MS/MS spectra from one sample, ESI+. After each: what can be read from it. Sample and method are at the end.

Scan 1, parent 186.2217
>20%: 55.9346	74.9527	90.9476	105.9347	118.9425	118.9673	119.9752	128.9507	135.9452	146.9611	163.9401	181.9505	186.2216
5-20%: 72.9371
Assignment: Best ion formula, uncertain: C12H28N+. The call may need more than this one scan. Some main peaks are unassigned, so the spectrum may be mixed. tR 1.0 min.

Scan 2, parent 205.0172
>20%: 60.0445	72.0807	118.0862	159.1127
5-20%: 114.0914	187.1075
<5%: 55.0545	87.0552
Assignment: No annotation. tR 1.1 min.

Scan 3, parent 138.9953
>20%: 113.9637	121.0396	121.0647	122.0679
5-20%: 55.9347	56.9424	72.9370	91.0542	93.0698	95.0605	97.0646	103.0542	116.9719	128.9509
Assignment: Likely inorganic or metal-containing ion. A better scan would help confirm this. (p = 0.78). tR 1.1 min.

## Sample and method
Source: Mus musculus
MS platform: Q Exactive
Project: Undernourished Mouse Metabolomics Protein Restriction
